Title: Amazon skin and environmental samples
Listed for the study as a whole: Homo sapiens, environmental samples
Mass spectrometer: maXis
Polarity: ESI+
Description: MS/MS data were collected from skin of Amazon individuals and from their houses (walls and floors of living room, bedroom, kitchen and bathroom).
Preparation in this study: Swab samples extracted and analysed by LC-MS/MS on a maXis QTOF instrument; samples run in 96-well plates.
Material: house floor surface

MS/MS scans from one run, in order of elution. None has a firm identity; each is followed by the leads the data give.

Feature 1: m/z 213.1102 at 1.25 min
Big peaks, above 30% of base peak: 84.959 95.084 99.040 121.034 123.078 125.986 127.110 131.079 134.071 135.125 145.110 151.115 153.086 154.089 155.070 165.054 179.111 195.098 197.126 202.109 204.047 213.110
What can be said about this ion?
Neutral losses: C3H2O3 to 127.110. Low-mass fragments fit 134.071 C7H8N3+. No formula scored well. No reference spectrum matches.

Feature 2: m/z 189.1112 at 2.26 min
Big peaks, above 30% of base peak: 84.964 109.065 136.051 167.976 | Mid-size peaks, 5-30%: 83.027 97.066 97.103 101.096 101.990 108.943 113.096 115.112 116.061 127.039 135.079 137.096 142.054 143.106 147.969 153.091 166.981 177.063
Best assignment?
Best ion formula, uncertain: C9H17O4+. This ion alone may not settle the call. Some main peaks are unassigned, so the spectrum may be mixed.

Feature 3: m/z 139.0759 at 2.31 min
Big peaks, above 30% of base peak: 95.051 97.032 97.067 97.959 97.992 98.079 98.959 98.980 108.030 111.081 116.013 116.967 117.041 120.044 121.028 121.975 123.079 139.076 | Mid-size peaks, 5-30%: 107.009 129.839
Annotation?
Best ion formula, uncertain: C8H11O2+. Some main peaks are unassigned, so the spectrum may be mixed.

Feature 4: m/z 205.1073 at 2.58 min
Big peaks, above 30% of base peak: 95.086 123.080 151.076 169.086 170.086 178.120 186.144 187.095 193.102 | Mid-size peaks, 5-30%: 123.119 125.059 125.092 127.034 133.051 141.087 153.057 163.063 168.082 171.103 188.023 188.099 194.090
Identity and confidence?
Ion formula C9H17O5+; adduct and structure open. Some main peaks are unassigned, so the spectrum may be mixed.

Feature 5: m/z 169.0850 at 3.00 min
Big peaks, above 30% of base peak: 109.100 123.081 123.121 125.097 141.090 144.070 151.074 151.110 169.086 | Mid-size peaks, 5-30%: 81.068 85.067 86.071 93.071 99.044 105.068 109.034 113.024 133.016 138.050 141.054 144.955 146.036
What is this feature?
Ion formula C9H13O3+; adduct and structure open. This scan alone may not settle the call.

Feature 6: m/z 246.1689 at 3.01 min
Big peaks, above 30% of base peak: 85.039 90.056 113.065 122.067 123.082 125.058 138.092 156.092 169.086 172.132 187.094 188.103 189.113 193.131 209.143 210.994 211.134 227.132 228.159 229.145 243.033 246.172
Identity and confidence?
Best ion formula, uncertain: C12H24NO4+. This scan alone may not settle the call.

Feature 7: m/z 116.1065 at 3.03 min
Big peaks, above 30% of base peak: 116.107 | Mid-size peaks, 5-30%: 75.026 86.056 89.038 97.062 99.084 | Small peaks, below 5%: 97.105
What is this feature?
Best ion formula, uncertain: C6H14NO+. This scan alone may not settle the call.

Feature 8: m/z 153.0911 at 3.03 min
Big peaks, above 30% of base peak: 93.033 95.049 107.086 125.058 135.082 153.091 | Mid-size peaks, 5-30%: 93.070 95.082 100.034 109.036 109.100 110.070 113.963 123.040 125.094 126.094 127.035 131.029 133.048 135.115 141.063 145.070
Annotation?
Ion formula C9H13O2+; adduct and structure open.

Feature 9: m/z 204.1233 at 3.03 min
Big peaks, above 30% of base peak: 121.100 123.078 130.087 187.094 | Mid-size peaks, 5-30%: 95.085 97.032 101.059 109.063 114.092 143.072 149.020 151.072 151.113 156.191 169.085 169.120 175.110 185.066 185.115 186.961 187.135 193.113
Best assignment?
Ion formula C9H18NO4+; adduct and structure open. Some main peaks are unassigned, so the spectrum may be mixed.

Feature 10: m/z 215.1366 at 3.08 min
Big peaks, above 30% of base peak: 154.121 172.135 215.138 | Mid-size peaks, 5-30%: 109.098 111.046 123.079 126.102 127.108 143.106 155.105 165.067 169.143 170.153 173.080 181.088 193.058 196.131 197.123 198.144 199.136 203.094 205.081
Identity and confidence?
No formula scored well. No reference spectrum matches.

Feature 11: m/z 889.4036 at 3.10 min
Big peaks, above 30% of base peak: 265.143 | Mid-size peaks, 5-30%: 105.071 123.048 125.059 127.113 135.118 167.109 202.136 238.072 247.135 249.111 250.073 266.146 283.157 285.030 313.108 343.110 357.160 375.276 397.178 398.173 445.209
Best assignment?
Low-mass fragments fit 135.118 C10H15+, 127.113 C8H15O+, 105.071 C8H9+. No formula scored well. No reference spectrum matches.

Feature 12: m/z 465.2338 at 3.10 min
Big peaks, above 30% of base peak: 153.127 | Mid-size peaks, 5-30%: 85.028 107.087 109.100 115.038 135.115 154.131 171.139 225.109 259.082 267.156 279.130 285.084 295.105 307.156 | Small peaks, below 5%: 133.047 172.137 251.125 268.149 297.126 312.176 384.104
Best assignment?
Best ion formula, uncertain: C21H37O11+. This scan alone may not settle the call.

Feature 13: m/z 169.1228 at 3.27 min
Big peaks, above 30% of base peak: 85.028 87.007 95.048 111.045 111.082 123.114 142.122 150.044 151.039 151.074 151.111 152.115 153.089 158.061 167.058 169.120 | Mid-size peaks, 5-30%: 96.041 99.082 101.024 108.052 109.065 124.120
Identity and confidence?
Likely formula C10H16O2 ([M+H]+, ion C10H17O2+). Some main peaks are unassigned, so the spectrum may be mixed.

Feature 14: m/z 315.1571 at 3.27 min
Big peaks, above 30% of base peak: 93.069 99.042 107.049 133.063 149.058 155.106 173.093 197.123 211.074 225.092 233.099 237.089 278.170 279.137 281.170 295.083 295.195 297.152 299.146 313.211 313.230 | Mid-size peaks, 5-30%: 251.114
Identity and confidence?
Best ion formula, uncertain: C17H24NaO4+.

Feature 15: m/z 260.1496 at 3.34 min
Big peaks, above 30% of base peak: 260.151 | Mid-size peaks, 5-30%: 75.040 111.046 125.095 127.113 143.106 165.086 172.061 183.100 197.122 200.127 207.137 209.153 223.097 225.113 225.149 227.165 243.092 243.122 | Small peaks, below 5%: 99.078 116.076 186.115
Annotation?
Best ion formula, uncertain: C12H22NO5+.

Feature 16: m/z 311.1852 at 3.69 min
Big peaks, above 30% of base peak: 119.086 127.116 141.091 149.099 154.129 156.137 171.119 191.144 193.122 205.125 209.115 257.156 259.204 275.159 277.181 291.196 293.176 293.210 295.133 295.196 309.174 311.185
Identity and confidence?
Best ion formula, uncertain: C17H27O5+. This scan alone may not settle the call. Some main peaks are unassigned, so the spectrum may be mixed.

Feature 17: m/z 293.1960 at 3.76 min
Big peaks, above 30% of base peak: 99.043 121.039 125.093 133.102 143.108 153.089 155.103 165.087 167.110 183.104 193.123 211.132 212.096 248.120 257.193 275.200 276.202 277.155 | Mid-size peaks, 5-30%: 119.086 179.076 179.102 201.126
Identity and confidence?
Low-mass fragments fit 143.108 C8H15O2+, 133.102 C10H13+, 119.086 C9H11+. No formula scored well. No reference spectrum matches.

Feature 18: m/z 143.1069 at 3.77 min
Big peaks, above 30% of base peak: 97.101 [C7H13+] 125.096 [C8H13O+] 143.106 [C8H15O2+ precursor] | Mid-size peaks, 5-30%: 83.086 [C6H11+] 84.961 97.120 98.103 107.085 [C8H11+] 126.096 127.070 129.036 | Small peaks, below 5%: 79.016 81.072 95.086 [C7H11+] 96.089 97.965 99.082 101.092 115.050 120.993 125.058 139.981
Identity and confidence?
Likely formula C8H14O2 ([M+H]+, ion C8H15O2+). This scan alone may not settle the call. Confidence 0.92.
Ranked candidates for C8H14O2 [M+H]+: gamma-Octanolactone, CCCCC1CCC(=O)O1 (0.09); 3,6-Octanedione, CCC(=O)CCC(=O)CC (0.04); 6-methylheptane-2,5-dione, CC(=O)CCC(=O)C(C)C (0.03); 3-methylheptane-2,6-dione, CC(=O)CCC(C)C(C)=O (0.03); 2,5-Octanedione, CCCC(=O)CCC(C)=O (0.03); something else (0.78)

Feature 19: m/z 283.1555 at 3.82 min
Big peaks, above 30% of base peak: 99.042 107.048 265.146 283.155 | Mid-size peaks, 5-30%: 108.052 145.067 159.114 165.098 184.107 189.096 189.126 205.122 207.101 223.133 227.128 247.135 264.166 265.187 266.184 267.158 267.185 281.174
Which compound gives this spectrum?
Best ion formula, uncertain: C15H23O5+. This scan alone may not settle the call.

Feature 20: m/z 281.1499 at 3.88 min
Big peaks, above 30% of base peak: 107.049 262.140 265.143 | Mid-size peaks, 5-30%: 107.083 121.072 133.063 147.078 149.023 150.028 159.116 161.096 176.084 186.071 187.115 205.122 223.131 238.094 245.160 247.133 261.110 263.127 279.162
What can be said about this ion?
Low-mass fragments fit 159.116 C12H15+. No formula scored well. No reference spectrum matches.

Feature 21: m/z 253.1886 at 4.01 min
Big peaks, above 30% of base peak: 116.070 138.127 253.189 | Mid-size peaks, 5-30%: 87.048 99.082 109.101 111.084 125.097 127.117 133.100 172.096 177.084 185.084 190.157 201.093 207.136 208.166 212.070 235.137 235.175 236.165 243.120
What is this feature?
Neutral losses: CH3NO to 208.166. Low-mass fragments fit 116.070 C5H10NO2+. No formula scored well. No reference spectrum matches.

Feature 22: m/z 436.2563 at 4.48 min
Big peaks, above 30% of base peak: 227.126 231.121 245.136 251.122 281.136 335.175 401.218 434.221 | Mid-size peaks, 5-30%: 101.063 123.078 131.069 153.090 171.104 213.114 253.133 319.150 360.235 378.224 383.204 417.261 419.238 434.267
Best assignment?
Neutral losses: H2O + NH3 to 401.218. No formula scored well. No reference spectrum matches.
